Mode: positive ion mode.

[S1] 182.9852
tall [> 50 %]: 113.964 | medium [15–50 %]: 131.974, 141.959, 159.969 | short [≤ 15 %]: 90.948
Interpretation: Likely inorganic or metal-containing ion. Confidence 0.80. Eluted at 13.5 min.

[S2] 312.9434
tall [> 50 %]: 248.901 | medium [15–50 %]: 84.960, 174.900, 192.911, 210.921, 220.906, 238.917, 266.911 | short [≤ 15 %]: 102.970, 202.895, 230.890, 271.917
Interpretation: Likely inorganic or metal-containing ion. Confidence 0.80. Eluted at 13.2 min.

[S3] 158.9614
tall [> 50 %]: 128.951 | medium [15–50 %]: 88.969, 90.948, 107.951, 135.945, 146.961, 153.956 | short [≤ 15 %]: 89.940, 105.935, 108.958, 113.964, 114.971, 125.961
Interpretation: Likely inorganic or metal-containing ion. Confidence 0.80. Eluted at 14.0 min.

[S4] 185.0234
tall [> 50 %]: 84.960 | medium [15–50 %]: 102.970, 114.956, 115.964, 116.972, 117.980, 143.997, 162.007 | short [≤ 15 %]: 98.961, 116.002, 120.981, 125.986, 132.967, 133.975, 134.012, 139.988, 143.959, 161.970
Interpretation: Likely inorganic or metal-containing ion. Confidence 0.80. Eluted at 13.2 min.

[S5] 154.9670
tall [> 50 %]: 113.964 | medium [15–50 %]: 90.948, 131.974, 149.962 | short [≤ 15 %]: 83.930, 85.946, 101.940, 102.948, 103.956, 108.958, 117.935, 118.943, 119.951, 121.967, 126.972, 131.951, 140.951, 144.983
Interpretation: Likely inorganic or metal-containing ion. Confidence 0.80. Eluted at 13.2 min.

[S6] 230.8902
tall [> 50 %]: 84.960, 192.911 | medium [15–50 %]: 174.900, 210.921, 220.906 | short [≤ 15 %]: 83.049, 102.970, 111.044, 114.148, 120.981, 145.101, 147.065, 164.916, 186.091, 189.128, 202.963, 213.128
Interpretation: Likely inorganic or metal-containing ion. Confidence 0.80. Eluted at 13.2 min.

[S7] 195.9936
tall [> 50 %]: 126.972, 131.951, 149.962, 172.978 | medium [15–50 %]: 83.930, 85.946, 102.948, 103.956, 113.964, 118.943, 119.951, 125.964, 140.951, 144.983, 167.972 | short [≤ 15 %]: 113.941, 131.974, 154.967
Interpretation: Likely inorganic or metal-containing ion. Confidence 0.80. Eluted at 13.2 min.

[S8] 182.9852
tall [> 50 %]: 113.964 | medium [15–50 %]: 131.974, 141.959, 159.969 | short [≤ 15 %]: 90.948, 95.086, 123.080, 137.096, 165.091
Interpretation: Reads as iron adduct ion (FeC5H7N2O2+). This scan alone may not settle the call. Confidence 0.92. Eluted at 13.8 min.

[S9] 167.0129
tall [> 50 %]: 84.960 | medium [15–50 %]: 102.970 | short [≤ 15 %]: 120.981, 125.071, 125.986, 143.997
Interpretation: Likely inorganic or metal-containing ion. Confidence 0.80. Eluted at 13.5 min.

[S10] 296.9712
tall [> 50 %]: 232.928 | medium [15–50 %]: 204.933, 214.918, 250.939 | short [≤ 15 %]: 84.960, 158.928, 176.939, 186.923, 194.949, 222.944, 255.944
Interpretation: Likely inorganic or metal-containing ion. Confidence 0.80. Eluted at 13.2 min.

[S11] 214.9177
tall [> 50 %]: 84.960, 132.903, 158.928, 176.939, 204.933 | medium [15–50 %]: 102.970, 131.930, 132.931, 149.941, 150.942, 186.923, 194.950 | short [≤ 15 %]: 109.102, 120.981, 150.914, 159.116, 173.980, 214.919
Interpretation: Likely inorganic or metal-containing ion. Confidence 0.80. Eluted at 13.2 min.

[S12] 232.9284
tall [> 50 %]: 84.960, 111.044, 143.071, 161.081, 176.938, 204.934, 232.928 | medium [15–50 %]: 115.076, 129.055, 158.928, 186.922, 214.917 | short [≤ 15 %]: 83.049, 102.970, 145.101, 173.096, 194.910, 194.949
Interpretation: Likely inorganic or metal-containing ion. This scan alone may not settle the call. Confidence 0.78. Eluted at 13.3 min.

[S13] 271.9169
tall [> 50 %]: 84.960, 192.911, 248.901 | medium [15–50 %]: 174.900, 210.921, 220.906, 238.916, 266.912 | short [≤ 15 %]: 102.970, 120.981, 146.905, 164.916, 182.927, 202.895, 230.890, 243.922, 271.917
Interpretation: Likely inorganic or metal-containing ion. Confidence 0.80. Eluted at 13.2 min.

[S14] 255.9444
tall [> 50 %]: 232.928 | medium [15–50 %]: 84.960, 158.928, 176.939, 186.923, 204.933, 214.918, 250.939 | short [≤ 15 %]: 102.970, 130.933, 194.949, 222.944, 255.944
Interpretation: Likely inorganic or metal-containing ion. Confidence 0.80. Eluted at 13.3 min.

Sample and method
Source given for the study: environmental samples
MS platform: Q Exactive
Study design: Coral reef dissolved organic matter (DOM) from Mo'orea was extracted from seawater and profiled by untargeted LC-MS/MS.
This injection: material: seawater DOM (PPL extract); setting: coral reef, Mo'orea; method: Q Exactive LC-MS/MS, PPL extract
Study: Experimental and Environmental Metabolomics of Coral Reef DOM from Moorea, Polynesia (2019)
